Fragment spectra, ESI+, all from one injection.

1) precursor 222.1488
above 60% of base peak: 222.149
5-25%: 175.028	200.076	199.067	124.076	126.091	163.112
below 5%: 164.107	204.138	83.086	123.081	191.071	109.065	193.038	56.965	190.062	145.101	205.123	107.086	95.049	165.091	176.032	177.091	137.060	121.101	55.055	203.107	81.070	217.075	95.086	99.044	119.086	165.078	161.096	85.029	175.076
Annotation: Ion formula probably C13H20NO2+. Confidence 0.84. Eluted at 2.4 min.
Assigned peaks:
- 222.149 = precursor
- 205.123 = C13H17O2+ loss of NH3
- 204.138 = C13H18NO+ loss of H2O
- 177.091 = C11H13O2+ loss of C2H7N
- 165.091 = C10H13O2+ loss of C3H7N
- 165.078 = C9H11NO2+•
- 164.107 = C10H14NO+ loss of C3H6O
- 163.112 = C11H15O+ loss of C2H5NO
- 161.096 = C11H13O+ loss of C2H7NO
- 145.101 = C11H13+ loss of C2H7NO2
- 137.060 = C8H9O2+ loss of C5H11N
- 126.091 = C7H12NO+ loss of C6H8O
- 124.076 = C7H10NO+ loss of C6H10O
- 123.081 = C8H11O+ loss of C5H9NO
- 119.086 = C9H11+ loss of C4H9NO2
- 109.065 = C7H9O+ loss of C6H11NO
- 107.086 = C8H11+ loss of C5H9NO2
- 99.044 = C5H7O2+ loss of C8H13N
- 95.086 = C7H11+ loss of C6H9NO2
- 95.049 = C6H7O+ loss of C7H13NO
- 85.029 = C4H5O2+ loss of C9H15N
- 83.086 = C6H11+ loss of C7H9NO2
- 81.070 = C6H9+ loss of C7H11NO2
- 55.055 = C4H7+ loss of C9H13NO2

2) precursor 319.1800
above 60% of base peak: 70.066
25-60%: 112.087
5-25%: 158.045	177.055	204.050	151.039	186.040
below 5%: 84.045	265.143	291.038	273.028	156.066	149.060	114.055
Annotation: Low-mass fragments fit 112.087 C5H10N3+, 70.066 C4H8N+. Often a marker: 70.066 (proline immonium); isomers are possible. No confident formula. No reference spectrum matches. Eluted at 1.9 min.

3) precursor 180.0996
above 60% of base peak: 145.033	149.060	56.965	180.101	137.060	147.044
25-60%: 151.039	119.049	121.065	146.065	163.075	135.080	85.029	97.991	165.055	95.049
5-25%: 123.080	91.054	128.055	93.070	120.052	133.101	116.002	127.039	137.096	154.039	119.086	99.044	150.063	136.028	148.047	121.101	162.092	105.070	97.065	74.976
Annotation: Low-mass fragments fit 97.065 C6H9O+, 85.029 C4H5O2+. No confident formula. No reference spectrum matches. Eluted at 1.8 min.

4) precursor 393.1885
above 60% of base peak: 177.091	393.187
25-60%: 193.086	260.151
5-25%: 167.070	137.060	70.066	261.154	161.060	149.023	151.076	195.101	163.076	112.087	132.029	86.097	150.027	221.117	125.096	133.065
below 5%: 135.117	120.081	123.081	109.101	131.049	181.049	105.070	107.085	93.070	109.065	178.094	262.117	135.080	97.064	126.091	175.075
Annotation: Low-mass fragments fit 86.097 C5H12N+, 70.066 C4H8N+. No confident formula. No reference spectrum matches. Eluted at 2.6 min.

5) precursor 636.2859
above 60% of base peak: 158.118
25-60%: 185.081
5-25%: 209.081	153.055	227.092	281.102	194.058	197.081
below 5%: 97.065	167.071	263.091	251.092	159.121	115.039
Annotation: Tentative formulas, best first: C28H46NO15+ (94% of fragment height). Under C28H46NO15+: main product ions: 281.102 C14H17O6+, 263.091 C14H15O5+, 227.092 C11H15O5+, 209.081 C11H13O4+, 197.081 C10H13O4+, 185.081 C9H13O4+, 167.071 C9H11O3+, 158.118 C8H16NO2+, 153.055 C8H9O3+, 97.065 C6H9O+. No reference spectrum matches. Eluted at 1.8 min.

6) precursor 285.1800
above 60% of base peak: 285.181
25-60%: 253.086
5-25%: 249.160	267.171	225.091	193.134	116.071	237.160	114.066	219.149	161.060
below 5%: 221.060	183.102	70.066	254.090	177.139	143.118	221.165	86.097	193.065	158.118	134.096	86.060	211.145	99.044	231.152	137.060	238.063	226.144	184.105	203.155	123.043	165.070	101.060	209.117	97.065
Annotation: Ion formula probably C14H25N2O4+. A better scan would help confirm this. Confidence 0.64. Eluted at 1.8 min.
Assigned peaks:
- 285.181 = precursor
- 267.171 = C14H23N2O3+ loss of H2O
- 249.160 = C14H21N2O2+ loss of 2 H2O
- 237.160 = C13H21N2O2+ loss of CH4O2
- 221.165 = C13H21N2O+ loss of CH2O2 + H2O
- 219.149 = C13H19N2O+ loss of CH6O3
- 211.145 = C11H19N2O2+ loss of C3H6O2
- 193.134 = C11H17N2O+ loss of C3H8O3
- 183.102 = C10H15O3+ loss of C4H10N2O
- 177.139 = C11H17N2+ loss of C3H8O4
- 158.118 = C8H16NO2+ loss of C6H9NO2
- 143.118 = C7H15N2O+ loss of C7H10O3
- 137.060 = C8H9O2+ loss of C6H16N2O2
- 134.096 = C9H12N+ loss of C5H13NO4
- 116.071 = C5H10NO2+ loss of C9H15NO2
- 99.044 = C5H7O2+ loss of C9H18N2O2
- 86.097 = C5H12N+ loss of C9H13NO4
- 86.060 = C4H8NO+ loss of C10H17NO3
- 70.066 = C4H8N+

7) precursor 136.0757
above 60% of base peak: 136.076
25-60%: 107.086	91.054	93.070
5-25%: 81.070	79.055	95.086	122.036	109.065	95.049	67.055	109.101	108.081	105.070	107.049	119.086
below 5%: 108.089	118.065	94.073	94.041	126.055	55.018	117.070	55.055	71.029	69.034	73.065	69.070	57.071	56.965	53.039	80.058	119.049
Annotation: Ion formula C8H10NO+; adduct and structure open. Confidence 1.00. Eluted at 2.4 min.
Assigned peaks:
- 136.076 = precursor
- 118.065 = C8H8N+ loss of H2O
- 109.065 = C7H9O+ loss of HCN
- 108.081 = C7H10N+ loss of CO
- 107.049 = C7H7O+ loss of CH3N
- 95.049 = C6H7O+ loss of C2H3N
- 94.041 = C6H6O+•
- 93.070 = C7H9+ loss of HNCO
- 91.054 = C7H7+ loss of CH3NO
- 81.070 = C6H9+ loss of C2HNO
- 79.055 = C6H7+ loss of C2H3NO
- 69.034 = C4H5O+ loss of C4H5N
- 67.055 = C5H7+ loss of C3H3NO
- 55.055 = C4H7+ loss of C4H3NO
- 55.018 = C3H3O+ loss of C5H7N

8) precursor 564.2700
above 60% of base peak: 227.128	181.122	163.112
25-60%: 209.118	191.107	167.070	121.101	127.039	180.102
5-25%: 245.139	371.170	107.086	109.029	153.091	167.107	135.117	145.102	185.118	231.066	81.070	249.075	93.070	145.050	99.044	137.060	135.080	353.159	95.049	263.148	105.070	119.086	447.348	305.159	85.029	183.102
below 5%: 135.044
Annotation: Low-mass fragments fit 163.112 C11H15O+, 145.102 C11H13+, 135.117 C10H15+, 119.086 C9H11+, 109.029 C6H5O2+, 107.086 C8H11+, 105.070 C8H9+, 99.044 C5H7O2+, 93.070 C7H9+, 85.029 C4H5O2+, 81.070 C6H9+. No confident formula. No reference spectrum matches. Eluted at 2.6 min.

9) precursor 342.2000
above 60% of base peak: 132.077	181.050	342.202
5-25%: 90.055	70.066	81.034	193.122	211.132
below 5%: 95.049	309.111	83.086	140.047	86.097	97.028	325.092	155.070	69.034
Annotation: Low-mass fragments fit 90.055 C3H8NO2+, 81.034 C5H5O+, 70.066 C4H8N+. No confident formula. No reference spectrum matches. Eluted at 2.4 min.

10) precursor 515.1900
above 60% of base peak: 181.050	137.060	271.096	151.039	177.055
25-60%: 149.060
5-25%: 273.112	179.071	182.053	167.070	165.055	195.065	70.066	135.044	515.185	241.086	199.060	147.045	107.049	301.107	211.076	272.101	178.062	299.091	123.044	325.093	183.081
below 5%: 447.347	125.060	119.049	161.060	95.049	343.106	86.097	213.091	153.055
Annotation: Low-mass fragments fit 107.049 C7H7O+, 70.066 C4H8N+. No confident formula. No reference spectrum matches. Eluted at 2.6 min.

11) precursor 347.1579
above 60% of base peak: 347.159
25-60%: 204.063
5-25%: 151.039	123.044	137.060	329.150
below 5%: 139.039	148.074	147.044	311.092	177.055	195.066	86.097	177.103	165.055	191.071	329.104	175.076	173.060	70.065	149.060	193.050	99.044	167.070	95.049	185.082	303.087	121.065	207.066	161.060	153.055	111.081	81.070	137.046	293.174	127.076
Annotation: Ion formula probably C16H24N2NaO5+. Confidence 0.53. Eluted at 2.3 min.
Assigned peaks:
- 347.159 = precursor
- 207.066 = C11H11O4+ loss of C5H13N2NaO
- 204.063 = C9H11NNaO3+ loss of C7H13NO2
- 195.066 = C10H11O4+ loss of C6H13N2NaO
- 193.050 = C10H9O4+ loss of C6H15N2NaO
- 191.071 = C11H11O3+ loss of C5H13N2NaO2
- 185.082 = C9H13O4+ loss of C7H11N2NaO
- 177.103 = C10H13N2O+ loss of C6H11NaO4
- 177.055 = C10H9O3+ loss of C6H15N2NaO2
- 175.076 = C11H11O2+ loss of C5H13N2NaO3
- 173.060 = C11H9O2+ loss of C5H15N2NaO3
- 167.070 = C9H11O3+ loss of C7H13N2NaO2
- 165.055 = C9H9O3+ loss of C7H15N2NaO2
- 161.060 = C10H9O2+ loss of C6H15N2NaO3
- 153.055 = C8H9O3+ loss of C8H15N2NaO2
- 151.039 = C8H7O3+ loss of C8H17N2NaO2
- 149.060 = C9H9O2+ loss of C7H15N2NaO3
- 148.074 = C7H11NNaO+ loss of C9H13NO4
- 147.044 = C9H7O2+
- 139.039 = C7H7O3+
- 137.060 = C8H9O2+
- 127.076 = C7H11O2+
- 123.044 = C7H7O2+
- 121.065 = C8H9O+
- 111.081 = C7H11O+
- 99.044 = C5H7O2+
- 95.049 = C6H7O+
- 86.097 = C5H12N+
- 81.070 = C6H9+
- 70.065 = C4H8N+

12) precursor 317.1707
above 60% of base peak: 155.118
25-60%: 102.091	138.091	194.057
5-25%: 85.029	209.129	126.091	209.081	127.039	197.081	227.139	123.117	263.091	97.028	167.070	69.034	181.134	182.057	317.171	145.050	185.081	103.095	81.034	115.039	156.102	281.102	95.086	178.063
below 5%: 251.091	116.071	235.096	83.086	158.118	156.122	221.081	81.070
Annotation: Ion formula probably C14H25N2O6+. Confidence 0.53. Eluted at 1.8 min.
Assigned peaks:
- 317.171 = precursor
- 235.096 = C13H15O4+ loss of CH10N2O2
- 227.139 = C11H19N2O3+ loss of C3H6O3
- 209.129 = C11H17N2O2+ loss of C3H8O4
- 209.081 = C11H13O4+ loss of C3H12N2O2
- 197.081 = C10H13O4+ loss of C4H12N2O2
- 185.081 = C9H13O4+ loss of C5H12N2O2
- 181.134 = C10H17N2O+ loss of C4H8O5
- 167.070 = C9H11O3+ loss of C5H14N2O3
- 156.102 = C8H14NO2+ loss of C6H11NO4
- 155.118 = C8H15N2O+ loss of C6H10O5
- 145.050 = C6H9O4+ loss of C8H16N2O2
- 138.091 = C8H12NO+ loss of C6H13NO5
- 127.039 = C6H7O3+ loss of C8H18N2O3
- 126.091 = C7H12NO+ loss of C7H13NO5
- 123.117 = C9H15+ loss of C5H10N2O6
- 116.071 = C5H10NO2+
- 115.039 = C5H7O3+
- 102.091 = C5H12NO+
- 97.028 = C5H5O2+
- 95.086 = C7H11+
- 85.029 = C4H5O2+
- 81.034 = C5H5O+
- 69.034 = C4H5O+

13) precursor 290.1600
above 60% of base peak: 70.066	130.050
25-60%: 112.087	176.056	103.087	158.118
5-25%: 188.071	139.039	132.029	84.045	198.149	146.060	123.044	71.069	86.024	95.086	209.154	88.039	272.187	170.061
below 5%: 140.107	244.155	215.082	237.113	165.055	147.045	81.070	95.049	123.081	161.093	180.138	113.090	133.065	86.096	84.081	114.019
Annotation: Ion formula probably C13H24NO6+. Confidence 0.55. Eluted at 1.9 min.
Assigned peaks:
- 244.155 = C12H22NO4+ loss of CH2O2
- 237.113 = C13H17O4+ loss of 2 H2O + NH3
- 198.149 = C11H20NO2+ loss of C2H4O4
- 188.071 = C11H10NO2+ loss of C2H14O4
- 176.056 = C6H10NO5+ loss of C7H14O
- 158.118 = C8H16NO2+ loss of C5H8O4
- 146.060 = C9H8NO+ loss of C4H16O5
- 140.107 = C8H14NO+ loss of C5H10O5
- 139.039 = C7H7O3+ loss of C6H17NO3
- 132.029 = C4H6NO4+ loss of C9H18O2
- 130.050 = C5H8NO3+ loss of C8H16O3
- 123.044 = C7H7O2+ loss of C6H17NO4
- 95.086 = C7H11+ loss of C6H13NO6
- 88.039 = C3H6NO2+
- 86.024 = C3H4NO2+
- 84.045 = C4H6NO+
- 70.066 = C4H8N+

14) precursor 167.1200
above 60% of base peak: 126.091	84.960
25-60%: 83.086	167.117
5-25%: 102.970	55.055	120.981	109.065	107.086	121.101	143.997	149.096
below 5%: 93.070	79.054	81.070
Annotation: Ion formula probably C9H15N2O+. Confidence 0.82. Eluted at 2.2 min.
Assigned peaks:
- 167.117 = precursor
- 126.091 = C7H12NO+ loss of C2H3N
- 109.065 = C7H9O+ loss of C2H6N2
- 107.086 = C8H11+ loss of CH4N2O
- 83.086 = C6H11+ loss of C3H4N2O
- 55.055 = C4H7+ loss of C5H8N2O

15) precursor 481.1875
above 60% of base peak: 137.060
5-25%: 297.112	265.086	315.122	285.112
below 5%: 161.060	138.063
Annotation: Ion formula probably C27H29O8+. Confidence 0.86. Eluted at 2.2 min.
Assigned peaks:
- 315.122 = C18H19O5+ loss of C9H10O3
- 297.112 = C18H17O4+ loss of C9H12O4
- 285.112 = C17H17O4+ loss of C10H12O4
- 265.086 = C17H13O3+
- 137.060 = C8H9O2+

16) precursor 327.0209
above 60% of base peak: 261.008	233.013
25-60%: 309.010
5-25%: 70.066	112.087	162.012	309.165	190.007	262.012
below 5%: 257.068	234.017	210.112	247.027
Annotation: [M+H]+ of C11H10N4O4S2; best candidate, uncertain: Hirudonucleodisulfide b, CSc1c(C(O)CO)sc2nc3[nH]c(=O)[nH]c(=O)c3nc12. Likely class: Pteridines and derivatives. Confidence 0.68. Eluted at 1.5 min.
Assigned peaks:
- 309.010 = C11H9N4O3S2+ loss of H2O
- 233.013 = C9H5N4O2S+ loss of C2H6O2S
- 162.012 = C7H4N3S+ loss of C4H7NO4S
Possible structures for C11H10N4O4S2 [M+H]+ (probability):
- 68% Hirudonucleodisulfide b, CSc1c(C(O)CO)sc2nc3[nH]c(=O)[nH]c(=O)c3nc12
- 32% something else

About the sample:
Sample origin: Homo sapiens
MS platform: Q Exactive
Preparation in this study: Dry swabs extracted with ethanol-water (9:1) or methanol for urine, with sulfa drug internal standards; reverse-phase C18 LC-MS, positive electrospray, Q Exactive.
Clinical group: healthy
Method: C18 positive ESI, Q Exactive
Material: feces
Extract: ethanol-water (9:1)
Data set: Amerindians UrbanizationGradient
Repository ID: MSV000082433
